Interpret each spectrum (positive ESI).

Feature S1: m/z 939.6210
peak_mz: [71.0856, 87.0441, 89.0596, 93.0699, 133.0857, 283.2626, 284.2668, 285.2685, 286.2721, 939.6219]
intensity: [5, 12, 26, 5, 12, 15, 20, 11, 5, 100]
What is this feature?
[M+Na]+ of C46H92O17; a weak lead is CCCCCCCCCCCCCCCC(=O)OCCOCCOCCOCCOCCOCCOCCOCCOCCOCCOCCOCCOCCOCCOCCO or something close to it. Likely class: Fatty Acyls. This ion alone may not settle the call. Retention time: 465 s.

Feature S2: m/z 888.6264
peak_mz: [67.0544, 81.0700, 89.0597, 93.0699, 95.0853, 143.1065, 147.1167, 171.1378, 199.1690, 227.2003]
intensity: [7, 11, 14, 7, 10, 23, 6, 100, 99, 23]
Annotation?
C44H90NO16+; most likely C44H86O16 as [M+NH4]+. No structure assigned. Retention time: 470 s.

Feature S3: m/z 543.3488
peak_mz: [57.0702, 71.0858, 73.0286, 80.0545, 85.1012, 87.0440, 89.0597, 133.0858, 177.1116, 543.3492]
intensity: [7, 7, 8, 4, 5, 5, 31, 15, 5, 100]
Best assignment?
Small ions: 89.0597 C4H9O2+, 87.0440 C4H7O2+, 85.1012 C6H13+, 73.0286 C3H5O2+, 71.0858 C5H11+, 57.0702 C4H9+. Possible markers: 89.0597 (polyethylene glycol unit). Formula candidates: C29H51O9+ (score 0.21, explains 89%). Retention time: 466 s.

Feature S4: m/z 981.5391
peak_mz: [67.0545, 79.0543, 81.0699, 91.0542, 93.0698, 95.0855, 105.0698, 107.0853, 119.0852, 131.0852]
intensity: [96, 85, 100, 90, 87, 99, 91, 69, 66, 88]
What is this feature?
Small ions: 131.0852 C10H11+, 105.0698 C8H9+, 95.0855 C7H11+, 93.0698 C7H9+, 91.0542 C7H7+, 81.0699 C6H9+, 79.0543 C6H7+, 67.0545 C5H7+. Possible markers: 91.0542 (benzyl or tropylium). Retention time: 473 s.

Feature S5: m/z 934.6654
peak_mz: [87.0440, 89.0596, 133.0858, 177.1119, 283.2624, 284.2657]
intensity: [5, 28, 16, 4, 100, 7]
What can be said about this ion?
[M+NH4]+ of C46H92O17; probably CCCCCCCCCCCCCCCC(=O)OCCOCCOCCOCCOCCOCCOCCOCCOCCOCCOCCOCCOCCOCCOCCO or a near isomer. Likely class: Fatty Acyls. Retention time: 466 s.
Possible structures for C46H92O17 [M+NH4]+ (probability): CCCCCCCCCCCCCCCC(=O)OCCOCCOCCOCCOCCOCCOCCOCCOCCOCCOCCOCCOCCOCCOCCO (71%); something else (29%)

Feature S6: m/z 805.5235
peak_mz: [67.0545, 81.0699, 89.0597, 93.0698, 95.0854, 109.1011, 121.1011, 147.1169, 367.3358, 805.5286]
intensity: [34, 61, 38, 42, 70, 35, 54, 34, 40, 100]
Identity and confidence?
C40H78NaO14+; most likely C40H78O14 as [M+Na]+. No structure assigned. This ion alone may not settle the call. Retention time: 473 s.

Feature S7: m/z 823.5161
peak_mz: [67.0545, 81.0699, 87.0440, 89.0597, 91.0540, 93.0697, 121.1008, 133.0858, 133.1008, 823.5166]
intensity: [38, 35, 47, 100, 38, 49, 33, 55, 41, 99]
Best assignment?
[M+K]+ of C40H80O14; a weak lead is CCCCCCCCCCCCCCCC(=O)OCCOCCOCCOCCOCCOCCOCCOCCOCCOCCOCCOCCO or something close to it. This ion alone may not settle the call. Retention time: 470 s.

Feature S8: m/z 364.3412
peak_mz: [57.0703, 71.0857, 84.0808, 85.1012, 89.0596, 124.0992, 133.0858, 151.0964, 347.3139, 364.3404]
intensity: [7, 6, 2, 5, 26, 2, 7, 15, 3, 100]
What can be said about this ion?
Losses from the precursor: NH3 to 347.3139. Assigned ions: 151.0964 C6H15O4+, 71.0857 C5H11+, 57.0703 C4H9+. [M+NH4]+ of C20H42O4; a weak lead is 2-[2-(2-tetradecoxyethoxy)ethoxy]ethanol, CCCCCCCCCCCCCCOCCOCCOCCO or something close to it. Likely class: Organooxygen compounds. Retention time: 465 s.
Possible structures for C20H42O4 [M+NH4]+ (probability): 2-[2-(2-tetradecoxyethoxy)ethoxy]ethanol, CCCCCCCCCCCCCCOCCOCCOCCO (58%); something else (42%)

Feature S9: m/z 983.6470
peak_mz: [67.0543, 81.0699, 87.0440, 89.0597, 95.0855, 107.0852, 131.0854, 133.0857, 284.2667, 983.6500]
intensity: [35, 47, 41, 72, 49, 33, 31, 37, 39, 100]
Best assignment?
C48H96NaO18+; most likely C48H96O18 as [M+Na]+. No structure assigned. This ion alone may not settle the call. Retention time: 464 s.

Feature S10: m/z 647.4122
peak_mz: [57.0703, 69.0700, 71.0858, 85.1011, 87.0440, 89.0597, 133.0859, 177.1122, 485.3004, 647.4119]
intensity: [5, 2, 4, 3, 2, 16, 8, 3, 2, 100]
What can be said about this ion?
Small ions: 89.0597 C4H9O2+, 87.0440 C4H7O2+, 85.1011 C6H13+, 71.0858 C5H11+, 69.0700 C5H9+, 57.0703 C4H9+. Possible markers: 89.0597 (polyethylene glycol unit). Retention time: 475 s.

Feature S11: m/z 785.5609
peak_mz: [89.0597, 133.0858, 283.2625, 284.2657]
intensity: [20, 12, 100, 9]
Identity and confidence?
Fragment formulas: 283.2625 C18H35O2+, 89.0597 C4H9O2+. [M+H]+ of C40H80O14; probably CCCCCCCCCCCCCCCC(=O)OCCOCCOCCOCCOCCOCCOCCOCCOCCOCCOCCOCCO or a near isomer. Retention time: 470 s.
Possible structures for C40H80O14 [M+H]+ (probability): CCCCCCCCCCCCCCCC(=O)OCCOCCOCCOCCOCCOCCOCCOCCOCCOCCOCCOCCO (72%); something else (28%)

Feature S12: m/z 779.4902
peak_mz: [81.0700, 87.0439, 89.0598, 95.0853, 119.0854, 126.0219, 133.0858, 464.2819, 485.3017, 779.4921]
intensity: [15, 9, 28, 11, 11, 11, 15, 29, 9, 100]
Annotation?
Small ions: 119.0854 C9H11+, 95.0853 C7H11+, 89.0598 C4H9O2+, 87.0439 C4H7O2+, 81.0700 C6H9+. Possible markers: 89.0598 (polyethylene glycol unit). Retention time: 471 s.

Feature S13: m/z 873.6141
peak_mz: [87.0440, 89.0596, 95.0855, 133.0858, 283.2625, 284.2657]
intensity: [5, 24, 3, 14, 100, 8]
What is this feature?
Assigned ions: 283.2625 C18H35O2+, 89.0596 C4H9O2+. [M+H]+ of C44H88O16; a weak lead is CCCCCCCCCCCCCCCC(=O)OCCOCCOCCOCCOCCOCCOCCOCCOCCOCCOCCOCCOCCOCCO or something close to it. Retention time: 467 s.
Possible structures for C44H88O16 [M+H]+ (probability): CCCCCCCCCCCCCCCC(=O)OCCOCCOCCOCCOCCOCCOCCOCCOCCOCCOCCOCCOCCOCCO (63%); something else (37%)

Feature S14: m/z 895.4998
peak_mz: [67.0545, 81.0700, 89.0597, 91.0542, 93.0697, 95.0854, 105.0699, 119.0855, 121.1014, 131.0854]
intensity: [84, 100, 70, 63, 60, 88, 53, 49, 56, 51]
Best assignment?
Small ions: 121.1014 C9H13+, 105.0699 C8H9+, 95.0854 C7H11+, 93.0697 C7H9+, 91.0542 C7H7+, 89.0597 C4H9O2+, 81.0700 C6H9+, 67.0545 C5H7+. Possible markers: 91.0542 (benzyl or tropylium), 89.0597 (polyethylene glycol unit). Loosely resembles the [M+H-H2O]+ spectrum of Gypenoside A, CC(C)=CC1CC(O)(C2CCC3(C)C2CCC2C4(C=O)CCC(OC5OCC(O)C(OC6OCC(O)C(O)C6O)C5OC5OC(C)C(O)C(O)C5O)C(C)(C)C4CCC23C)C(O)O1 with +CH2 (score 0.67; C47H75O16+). Retention time: 470 s.

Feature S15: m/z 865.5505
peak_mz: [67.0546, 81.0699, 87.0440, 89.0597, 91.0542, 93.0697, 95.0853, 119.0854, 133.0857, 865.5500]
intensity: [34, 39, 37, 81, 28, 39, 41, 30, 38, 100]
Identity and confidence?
C42H82NaO16+; most likely C42H82O16 as [M+Na]+. No structure assigned. Likely class: Carboxylic acids and derivatives. This ion alone may not settle the call. Retention time: 467 s.

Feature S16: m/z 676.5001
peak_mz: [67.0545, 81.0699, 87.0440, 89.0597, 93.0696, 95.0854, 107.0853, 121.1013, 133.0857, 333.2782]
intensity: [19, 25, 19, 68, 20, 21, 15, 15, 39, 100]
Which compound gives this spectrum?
Small ions: 121.1013 C9H13+, 107.0853 C8H11+, 95.0854 C7H11+, 93.0696 C7H9+, 89.0597 C4H9O2+, 87.0440 C4H7O2+, 81.0699 C6H9+, 67.0545 C5H7+. Possible markers: 89.0597 (polyethylene glycol unit). Retention time: 468 s.

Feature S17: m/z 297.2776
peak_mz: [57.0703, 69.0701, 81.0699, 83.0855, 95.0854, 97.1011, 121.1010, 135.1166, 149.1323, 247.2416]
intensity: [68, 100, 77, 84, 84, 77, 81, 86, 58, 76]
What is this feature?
A weak lead: FA 18:1 methyl ester, C19H36O2, [M+H]+. Retention time: 464 s.

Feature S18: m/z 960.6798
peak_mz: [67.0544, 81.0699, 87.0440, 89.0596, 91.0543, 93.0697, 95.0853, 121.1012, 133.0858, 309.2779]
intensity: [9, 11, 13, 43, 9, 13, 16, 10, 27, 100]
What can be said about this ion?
Ion formula probably C48H98NO17+. This ion alone may not settle the call. Retention time: 473 s.

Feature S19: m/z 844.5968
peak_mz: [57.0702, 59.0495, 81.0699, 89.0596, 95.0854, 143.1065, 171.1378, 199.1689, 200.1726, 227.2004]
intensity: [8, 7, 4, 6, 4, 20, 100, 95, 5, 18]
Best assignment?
Assigned ions: 199.1689 C12H23O2+, 171.1378 C10H19O2+, 143.1065 C8H15O2+. [M+NH4]+ of C42H82O15; a weak lead is CCCCCCCCCC(=O)OCCOCCOCCOCCOCCOCCOCCOCCOCCOCCOCCOCCOC(=O)CCCCCCC or something close to it. Retention time: 472 s.
Possible structures for C42H82O15 [M+NH4]+ (probability): CCCCCCCCCC(=O)OCCOCCOCCOCCOCCOCCOCCOCCOCCOCCOCCOCCOC(=O)CCCCCCC (31%); CCCCCCCCCC(=O)OCCOCCOCCOCCOCCOCCOCCOCCOCCOCCOCCOCCOC(=O)C(CC)CCCC (15%); CCCCCCCCCCCC(=O)OCCOCCOCCOCCOCCOCCOCCOCCOCCOCCOCCOCCOC(=O)CCCCC (6%); something else (48%)

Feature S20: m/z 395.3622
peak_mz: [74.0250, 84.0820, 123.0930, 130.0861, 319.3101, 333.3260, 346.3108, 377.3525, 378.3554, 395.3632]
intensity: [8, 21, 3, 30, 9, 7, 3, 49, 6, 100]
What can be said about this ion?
Losses from the precursor: H2O to 377.3525. Ion formula probably C24H47N2O2+. Retention time: 468 s.

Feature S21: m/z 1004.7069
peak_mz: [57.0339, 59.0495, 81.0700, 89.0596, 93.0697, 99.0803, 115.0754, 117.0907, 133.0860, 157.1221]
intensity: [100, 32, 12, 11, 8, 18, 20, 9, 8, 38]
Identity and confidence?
Ion formula probably C50H102NO18+. This ion alone may not settle the call. Retention time: 472 s.

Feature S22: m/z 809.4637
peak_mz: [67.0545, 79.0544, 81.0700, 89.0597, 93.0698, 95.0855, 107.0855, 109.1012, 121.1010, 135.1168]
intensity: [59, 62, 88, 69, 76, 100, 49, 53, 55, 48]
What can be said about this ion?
Small ions: 121.1010 C9H13+, 109.1012 C8H13+, 95.0855 C7H11+, 93.0698 C7H9+, 89.0597 C4H9O2+, 81.0700 C6H9+, 79.0544 C6H7+, 67.0545 C5H7+. Possible markers: 89.0597 (polyethylene glycol unit). Retention time: 472 s.

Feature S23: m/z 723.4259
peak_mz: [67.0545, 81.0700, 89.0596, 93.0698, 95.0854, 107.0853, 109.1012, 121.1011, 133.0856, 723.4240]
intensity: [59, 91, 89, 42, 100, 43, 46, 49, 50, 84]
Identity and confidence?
Small ions: 121.1011 C9H13+, 109.1012 C8H13+, 107.0853 C8H11+, 95.0854 C7H11+, 93.0698 C7H9+, 89.0596 C4H9O2+, 81.0700 C6H9+, 67.0545 C5H7+. Possible markers: 89.0596 (polyethylene glycol unit). Retention time: 469 s.

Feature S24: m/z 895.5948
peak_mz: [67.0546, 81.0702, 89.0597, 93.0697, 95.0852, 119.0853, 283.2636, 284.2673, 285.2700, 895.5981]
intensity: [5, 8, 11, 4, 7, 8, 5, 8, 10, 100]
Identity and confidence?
[M+Na]+ of C44H88O16; a weak lead is CCCCCCCCCCCCCCCC(=O)OCCOCCOCCOCCOCCOCCOCCOCCOCCOCCOCCOCCOCCOCCO or something close to it. This ion alone may not settle the call. Retention time: 466 s.

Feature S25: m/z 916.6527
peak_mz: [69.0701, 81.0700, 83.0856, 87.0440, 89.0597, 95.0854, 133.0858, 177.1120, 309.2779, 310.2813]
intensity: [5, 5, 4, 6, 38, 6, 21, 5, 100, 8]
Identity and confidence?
Fragment formulas: 309.2779 C20H37O2+, 89.0597 C4H9O2+, 87.0440 C4H7O2+. [M+NH4]+ of C46H90O16; probably CCCCCCCCC=CCCCCCCCC(=O)OCCOCCOCCOCCOCCOCCOCCOCCOCCOCCOCCOCCOCCOCCO or a near isomer. Retention time: 474 s.
Possible structures for C46H90O16 [M+NH4]+ (probability): CCCCCCCCC=CCCCCCCCC(=O)OCCOCCOCCOCCOCCOCCOCCOCCOCCOCCOCCOCCOCCOCCO (74%); something else (26%)

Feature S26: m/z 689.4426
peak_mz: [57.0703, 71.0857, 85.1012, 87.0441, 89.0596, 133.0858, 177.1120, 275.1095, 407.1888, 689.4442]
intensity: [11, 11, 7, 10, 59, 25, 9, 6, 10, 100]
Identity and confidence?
C34H66NaO12+; most likely C34H66O12 as [M+Na]+. No structure assigned. This ion alone may not settle the call. Retention time: 472 s.

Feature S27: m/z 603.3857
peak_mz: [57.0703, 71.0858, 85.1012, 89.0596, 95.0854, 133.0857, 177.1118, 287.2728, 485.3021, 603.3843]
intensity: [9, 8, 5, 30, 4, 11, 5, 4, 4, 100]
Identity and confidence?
Small ions: 95.0854 C7H11+, 89.0596 C4H9O2+, 85.1012 C6H13+, 71.0858 C5H11+, 57.0703 C4H9+. Possible markers: 89.0596 (polyethylene glycol unit). Formula candidates: C35H55O8+ (score 0.39, explains 93%); C33H56NaO8+ (score 0.19, explains 93%); C30H55N2O10+ (score 0.08, explains 93%). Retention time: 477 s.

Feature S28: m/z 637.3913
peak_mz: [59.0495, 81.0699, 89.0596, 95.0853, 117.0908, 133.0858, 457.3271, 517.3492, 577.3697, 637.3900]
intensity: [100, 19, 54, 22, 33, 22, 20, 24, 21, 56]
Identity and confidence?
Losses from the precursor: C2H4O2 to 577.3697, C6H12O6 to 457.3271. Ion formula probably C33H58NaO10+. Retention time: 474 s.

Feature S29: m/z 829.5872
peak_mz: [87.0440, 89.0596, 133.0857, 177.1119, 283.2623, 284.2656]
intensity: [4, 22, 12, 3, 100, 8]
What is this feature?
Fragments: 283.2623 C18H35O2+, 89.0596 C4H9O2+. [M+H]+ of C42H84O15; a weak lead is CCCCCCCCCCCCCCCC(=O)OCCOCCOCCOCCOCCOCCOCCOCCOCCOCCOCCOCCOCCO or something close to it. Retention time: 468 s.
Possible structures for C42H84O15 [M+H]+ (probability): CCCCCCCCCCCCCCCC(=O)OCCOCCOCCOCCOCCOCCOCCOCCOCCOCCOCCOCCOCCO (66%); something else (34%)

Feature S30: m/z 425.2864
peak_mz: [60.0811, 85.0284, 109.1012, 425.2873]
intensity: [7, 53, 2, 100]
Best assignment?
C22H42NaO6+; most likely C22H42O6 as [M+Na]+. No structure assigned. This ion alone may not settle the call. Retention time: 475 s.

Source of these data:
Species: Homo sapiens
Instrument: Q Exactive
Study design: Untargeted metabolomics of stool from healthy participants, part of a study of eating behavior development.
Method: C18 RP-UHPLC, Q Exactive, positive mode
Material: stool
Clinical group: healthy
Extract: ethanol-water (9:1)
Data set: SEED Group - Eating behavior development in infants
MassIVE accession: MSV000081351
